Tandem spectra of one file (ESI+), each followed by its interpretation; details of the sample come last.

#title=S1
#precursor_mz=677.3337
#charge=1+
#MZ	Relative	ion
139.0990	6	C6H11N4+
168.0807	6	C12H10N+
228.1018	5	C14H14NO2+
273.1953	10
303.1500	8	C20H19N2O+
335.1756	13	C21H23N2O2+
517.2565	10
632.3372	11	C39H44N4O4+•
660.3305	16	C40H44N4O5+•
677.3334	100	C40H45N4O6+ precursor
Call: Ion C40H45N4O6+, likely [M+H]+ of C40H44N4O6; structure open. This scan alone may not settle the call. Eluted at 130 s.
Possible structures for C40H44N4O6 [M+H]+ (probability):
  COc1ccc2nccc(C3OC(=O)CC4CN5CCC4CC5C(c4ccnc5ccc(OC)cc45)OC(=O)CC4CN5CCC4CC35)c2c1, p=0.28
  something else, p=0.72

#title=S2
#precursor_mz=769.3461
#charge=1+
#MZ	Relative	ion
122.0968	9	C8H12N+
150.0917	9	C9H12NO+
160.0761	3
188.0709	100	C11H10NO2+
252.1382	8	C17H18NO+
297.1600	44	C18H21N2O2+
325.1550	36	C19H21N2O3+
357.1816	17	C20H25N2O4+
385.1761	70	C21H25N2O5+
769.3442	10	C42H49N4O10+ precursor
Call: Ion formula probably C42H49N4O10+. Eluted at 149 s.

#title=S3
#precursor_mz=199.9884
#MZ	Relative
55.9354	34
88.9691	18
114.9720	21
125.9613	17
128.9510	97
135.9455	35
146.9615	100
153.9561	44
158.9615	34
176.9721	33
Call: Reads as inorganic or metal-containing ion. Eluted at 152 s.

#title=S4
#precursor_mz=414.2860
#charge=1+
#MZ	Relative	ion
99.0447	16	C5H7O2+
109.0656	7	C7H9O+
135.0808	6	C9H11O+
153.0913	42	C9H13O2+
175.1122	5	C12H15O+
193.1228	20	C12H17O2+
211.1332	100	C12H19O3+
333.2054	6	C20H29O4+ loss of C2H11NO2
351.2170	69	C20H31O5+ loss of C2H9NO
414.2867	10	C22H40NO6+ precursor
Call: Ion formula probably C22H40NO6+. Eluted at 151 s.

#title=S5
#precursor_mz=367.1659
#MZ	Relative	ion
99.0447	19	C5H7O2+
110.0971	8	C7H12N+
236.0711	7	C15H10NO2+ loss of C6H13NO2
254.0827	10	C15H12NO3+ loss of C6H11NO
268.0970	100	C16H14NO3+ loss of C5H9NO
290.1183	13	C19H16NO2+ loss of C2H7NO2
322.1441	29	C20H20NO3+ loss of CH3NO
339.1708	74	C20H23N2O3+ loss of CO
349.2013	11
367.1658	52	C21H23N2O4+ precursor
Call: Ion C21H23N2O4+, likely [M+H]+ of C21H22N2O4; structure open. Eluted at 149 s.

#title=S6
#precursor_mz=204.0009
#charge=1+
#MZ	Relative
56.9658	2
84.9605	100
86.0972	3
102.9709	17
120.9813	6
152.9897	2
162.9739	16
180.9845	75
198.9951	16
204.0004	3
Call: Reads as inorganic or metal-containing ion. Eluted at 145 s.

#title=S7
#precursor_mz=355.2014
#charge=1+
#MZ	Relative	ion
144.0808	25	C10H10N+
212.1280	11	C11H18NO3+ loss of C10H9N
224.1274	3
294.1483	2	C19H20NO2+ loss of C2H7NO
295.1797	3
306.1486	8	C20H20NO2+ loss of CH7NO
337.1506	2
337.1907	9	C21H25N2O2+ loss of H2O
345.6900	2
355.2014	100	C21H27N2O3+ precursor
Call: Composition C21H27N2O3+; not identified further. This scan alone may not settle the call. Eluted at 127 s.

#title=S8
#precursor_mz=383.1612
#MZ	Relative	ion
122.0969	41	C8H12N+
160.0760	53	C10H10NO+
198.0917	14	C13H12NO+ loss of C8H11NO4
267.1496	28	C17H19N2O+ loss of C4H4O4
279.1499	18	C18H19N2O+ loss of C3H4O4
305.1288	18	C19H17N2O2+ loss of C2H6O3
323.1395	100	C19H19N2O3+ loss of C2H4O2
355.1657	33	C20H23N2O4+ loss of CO
365.1503	21	C21H21N2O4+ loss of H2O
383.1601	61	C21H23N2O5+ precursor
Call: Ion C21H23N2O5+, likely [M+H]+ of C21H22N2O5; structure open. Eluted at 139 s.

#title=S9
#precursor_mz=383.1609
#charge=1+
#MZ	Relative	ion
122.0969	41	C8H12N+
188.0705	14	C11H10NO2+ loss of C10H13NO3
214.0507	14	C12H8NO3+ loss of C9H15NO2
252.0658	21	C15H10NO3+ loss of C6H13NO2
268.0970	83	C16H14NO3+ loss of C5H9NO2
325.1548	13	C19H21N2O3+ loss of C2H2O2
335.1390	14	C20H19N2O3+ loss of CH4O2
339.1707	100	C20H23N2O3+ loss of CO2
353.1497	15	C20H21N2O4+ loss of CH2O
367.1655	33
Call: Ion C21H23N2O5+, likely [M+H]+ of C21H22N2O5; structure open. This scan alone may not settle the call. Eluted at 155 s.

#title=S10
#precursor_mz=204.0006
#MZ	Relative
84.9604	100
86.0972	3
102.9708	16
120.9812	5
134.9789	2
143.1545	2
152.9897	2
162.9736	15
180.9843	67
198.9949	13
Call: Reads as inorganic or metal-containing ion. Eluted at 138 s.

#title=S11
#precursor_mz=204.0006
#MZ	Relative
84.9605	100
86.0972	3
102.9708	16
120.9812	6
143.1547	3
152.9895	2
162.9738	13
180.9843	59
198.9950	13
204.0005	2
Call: Reads as inorganic or metal-containing ion. Eluted at 156 s.

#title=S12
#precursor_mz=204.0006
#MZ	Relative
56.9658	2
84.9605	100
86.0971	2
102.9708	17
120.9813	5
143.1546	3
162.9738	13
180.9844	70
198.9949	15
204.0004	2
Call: Reads as inorganic or metal-containing ion. Eluted at 154 s.

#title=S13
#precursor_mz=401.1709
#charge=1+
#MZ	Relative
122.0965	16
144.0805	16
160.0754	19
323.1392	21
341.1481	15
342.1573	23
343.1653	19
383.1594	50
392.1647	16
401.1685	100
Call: Fragments with one fitting formula: 144.0805 C10H10N+, 122.0965 C8H12N+. Eluted at 127 s.

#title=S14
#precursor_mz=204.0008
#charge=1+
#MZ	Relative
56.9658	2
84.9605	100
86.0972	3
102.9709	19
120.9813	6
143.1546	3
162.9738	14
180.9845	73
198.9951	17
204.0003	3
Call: Reads as inorganic or metal-containing ion. Eluted at 151 s.

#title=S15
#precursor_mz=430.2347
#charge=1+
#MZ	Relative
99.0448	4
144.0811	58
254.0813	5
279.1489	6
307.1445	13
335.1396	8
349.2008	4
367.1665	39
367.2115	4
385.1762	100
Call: Losses from the precursor: C2H7N to 385.1762. Fragments with one fitting formula: 144.0811 C10H10N+. Ranked ion formulas (unconfirmed): C23H32N3O5+ 0.30. Eluted at 144 s.

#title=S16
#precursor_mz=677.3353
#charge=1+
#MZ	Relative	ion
108.0816	9	C7H10N+
122.0968	9	C8H12N+
160.0762	12	C10H10NO+
168.0821	9	C12H10N+
228.1026	8	C14H14NO2+
273.1965	17	C17H25N2O+
303.1492	8	C20H19N2O+
335.1762	11	C21H23N2O2+
660.3313	100	C40H44N4O5+•
677.3323	68	C40H45N4O6+ precursor
Call: Ion formula probably C40H45N4O6+. Eluted at 144 s.

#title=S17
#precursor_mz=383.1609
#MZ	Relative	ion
99.0449	9	C5H7O2+
110.0971	9	C7H12N+
122.0968	10	C8H12N+
160.0761	25	C10H10NO+
279.1498	19	C18H19N2O+ loss of C3H4O4
295.1443	16	C18H19N2O2+ loss of C3H4O3
305.1294	8	C19H17N2O2+ loss of C2H6O3
323.1399	25	C19H19N2O3+ loss of C2H4O2
355.1660	24	C20H23N2O4+ loss of CO
383.1601	100	C21H23N2O5+ precursor
Call: Ion C21H23N2O5+, likely [M+H]+ of C21H22N2O5; structure open. Eluted at 146 s.

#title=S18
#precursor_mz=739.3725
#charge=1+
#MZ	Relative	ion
58.0661	2	C3H8N+
122.0969	19	C8H12N+
136.1126	6	C9H14N+
148.1124	2	C10H14N+
150.0917	9	C9H12NO+
661.3394	3	C40H45N4O5+ loss of C2H6O3
689.3381	2	C41H45N4O6+ loss of CH6O2
693.3613	2
721.3591	10	C42H49N4O7+ loss of H2O
739.3702	100	C42H51N4O8+ precursor
Call: Ion C42H51N4O8+, likely [M+H]+ of C42H50N4O8; structure open. Eluted at 140 s.

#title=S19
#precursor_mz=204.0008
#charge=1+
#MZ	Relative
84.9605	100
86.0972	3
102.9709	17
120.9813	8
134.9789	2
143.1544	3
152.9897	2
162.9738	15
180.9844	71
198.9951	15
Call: Reads as inorganic or metal-containing ion. Eluted at 141 s.

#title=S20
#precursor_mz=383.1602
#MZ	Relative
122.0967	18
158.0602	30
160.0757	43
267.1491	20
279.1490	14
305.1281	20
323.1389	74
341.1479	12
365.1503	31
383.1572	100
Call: Losses from the precursor: H2O to 365.1503, C2H4O2 to 323.1389. Fragments with one fitting formula: 122.0967 C8H12N+. Eluted at 132 s.

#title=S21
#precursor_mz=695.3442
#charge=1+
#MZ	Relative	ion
184.0999	23	C12H12N2+•
237.1380	34	C13H19NO3+•
293.1647	13	C19H21N2O+
339.1698	14	C20H23N2O3+
448.2590	40	C27H34N3O3+
536.2745	56	C30H38N3O6+ loss of C10H9NO
576.3057	16	C33H42N3O6+ loss of C7H5NO
677.3301	12
678.3388	15
695.3441	100	C40H47N4O7+ precursor
Call: Ion C40H47N4O7+, likely [M+H]+ of C40H46N4O7; structure open. Eluted at 126 s.

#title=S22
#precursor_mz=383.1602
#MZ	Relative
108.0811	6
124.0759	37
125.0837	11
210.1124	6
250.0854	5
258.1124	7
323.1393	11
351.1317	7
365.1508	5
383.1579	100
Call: Losses from the precursor: H2O to 365.1508, C2H4O2 to 323.1393. Fragments with one fitting formula: 108.0811 C7H10N+. Ranked ion formulas (unconfirmed): C13H27N4O7S+ 0.11. Eluted at 127 s.

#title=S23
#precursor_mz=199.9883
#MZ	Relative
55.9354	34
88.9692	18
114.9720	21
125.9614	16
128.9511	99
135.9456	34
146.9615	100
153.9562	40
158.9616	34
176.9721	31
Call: Reads as inorganic or metal-containing ion. Eluted at 155 s.

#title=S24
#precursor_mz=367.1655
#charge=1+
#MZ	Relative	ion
99.0446	3	C5H7O2+
108.0812	3	C7H10N+
122.0969	4	C8H12N+
198.0913	5	C13H12NO+ loss of C8H11NO3
249.1386	3	C17H17N2+ loss of C4H6O4
258.1126	4	C15H16NO3+ loss of C6H7NO
307.1442	34	C19H19N2O2+ loss of C2H4O2
307.1805	3
335.1761	7
367.1646	100	C21H23N2O4+ precursor
Call: Ion C21H23N2O4+, likely [M+H]+ of C21H22N2O4; structure open. Eluted at 123 s.

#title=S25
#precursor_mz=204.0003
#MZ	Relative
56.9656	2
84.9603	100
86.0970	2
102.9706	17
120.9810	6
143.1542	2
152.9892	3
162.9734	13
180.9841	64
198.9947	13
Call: Reads as inorganic or metal-containing ion. Eluted at 131 s.

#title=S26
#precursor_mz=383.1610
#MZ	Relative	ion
124.0763	12	C7H10NO+
136.0760	19	C8H10NO+
146.0602	17	C9H8NO+
225.0661	14	C13H9N2O2+ loss of C8H14O3
252.1388	23	C17H18NO+ loss of C4H5NO4
295.1446	98	C18H19N2O2+ loss of C3H4O3
305.1290	28	C19H17N2O2+ loss of C2H6O3
323.1393	66	C19H19N2O3+ loss of C2H4O2
355.1658	60	C20H23N2O4+ loss of CO
383.1606	100	C21H23N2O5+ precursor
Call: Ion C21H23N2O5+, likely [M+H]+ of C21H22N2O5; structure open. Eluted at 143 s.

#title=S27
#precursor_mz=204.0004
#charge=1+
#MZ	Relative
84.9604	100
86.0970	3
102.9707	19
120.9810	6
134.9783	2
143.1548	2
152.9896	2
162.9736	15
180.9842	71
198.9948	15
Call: Reads as inorganic or metal-containing ion. Eluted at 123 s.

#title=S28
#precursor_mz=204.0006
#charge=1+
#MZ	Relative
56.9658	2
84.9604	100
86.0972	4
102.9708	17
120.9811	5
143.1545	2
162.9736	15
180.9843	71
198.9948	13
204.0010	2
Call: Reads as inorganic or metal-containing ion. Eluted at 134 s.

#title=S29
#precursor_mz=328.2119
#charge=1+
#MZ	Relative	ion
95.0861	7	C7H11+
99.0445	9	C5H7O2+
181.0856	5	C10H13O3+ loss of C7H17NO2
183.1017	47	C10H15O3+ loss of C7H15NO2
223.1325	10	C13H19O3+ loss of C4H11NO2
247.1333	4	C15H19O3+ loss of C2H11NO2
265.1431	15	C15H21O4+ loss of C2H9NO
283.1532	31
293.1745	5	C17H25O4+ loss of H2O + NH3
328.2115	100	C17H30NO5+ precursor
Call: Ion formula probably C17H30NO5+. Eluted at 131 s.

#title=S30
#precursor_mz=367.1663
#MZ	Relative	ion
71.0502	15	C4H7O+
99.0448	50	C5H7O2+
130.0656	18	C9H8N+
158.0605	100	C10H8NO+
204.1026	24	C12H14NO2+ loss of C9H9NO2
222.1130	70	C12H16NO3+ loss of C9H7NO
268.0975	21	C16H14NO3+ loss of C5H9NO
339.1708	16	C20H23N2O3+ loss of CO
349.1560	20	C21H21N2O3+ loss of H2O
367.1664	96	C21H23N2O4+ precursor
Call: Ion C21H23N2O4+, likely [M+H]+ of C21H22N2O4; structure open. Eluted at 145 s.
Possible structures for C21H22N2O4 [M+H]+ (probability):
  COc1ccc(CCNC(=O)C(=O)c2c(C)[nH]c3ccccc23)cc1OC, p=0.08
  COc1cc(C2CN=C(c3ccc4c(ccn4C)c3)O2)cc(OC)c1OC, p=0.05
  something else, p=0.87

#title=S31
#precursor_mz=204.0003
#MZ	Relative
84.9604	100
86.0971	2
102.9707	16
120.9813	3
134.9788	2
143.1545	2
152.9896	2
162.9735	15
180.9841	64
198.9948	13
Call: Reads as inorganic or metal-containing ion. Eluted at 126 s.

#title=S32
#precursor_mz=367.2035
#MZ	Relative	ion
106.0655	26	C7H8N+
107.0733	13	C7H9N+•
108.0811	100	C7H10N+
109.0889	13
166.0862	69	C9H12NO2+
202.0861	59	C12H12NO2+ loss of C10H15NO
252.1019	17	C16H14NO2+ loss of C6H13NO
270.1122	25	C16H16NO3+ loss of C6H11N
321.1604	14	C20H21N2O2+ loss of C2H6O
367.2028	21	C22H27N2O3+ precursor
Call: [M+H]+ of C22H26N2O3; best candidate, uncertain: 16-methoxy-tabersonine, CCC12C=CCN3CCC4(C(=C(C(=O)OC)C1)Nc1cc(OC)ccc14)C32. This scan alone may not settle the call. Eluted at 125 s.
Possible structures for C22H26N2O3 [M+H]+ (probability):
  16-methoxy-tabersonine, CCC12C=CCN3CCC4(C(=C(C(=O)OC)C1)Nc1cc(OC)ccc14)C32, p=0.58
  Melodinine N, CCC12C=CCN3CCC4(C(=C(C(=O)OC)C1)Nc1cc(O)c(C)cc14)C32, p=0.04
  something else, p=0.38

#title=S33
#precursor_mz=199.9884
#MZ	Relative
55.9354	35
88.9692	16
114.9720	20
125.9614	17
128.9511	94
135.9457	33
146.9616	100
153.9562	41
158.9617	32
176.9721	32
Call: Reads as inorganic or metal-containing ion. Eluted at 146 s.

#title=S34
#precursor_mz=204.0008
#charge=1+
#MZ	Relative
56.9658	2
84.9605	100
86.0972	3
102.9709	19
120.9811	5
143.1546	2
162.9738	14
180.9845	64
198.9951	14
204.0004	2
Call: Reads as inorganic or metal-containing ion. Eluted at 148 s.

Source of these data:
Organism or sample type: Tabernaemontana bovina
Mass spectrometer: Q Exactive
Material: leaves
Method: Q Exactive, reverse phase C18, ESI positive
Extract: ethyl acetate (100%)
Title: sdiv ecometabolomics toydataset
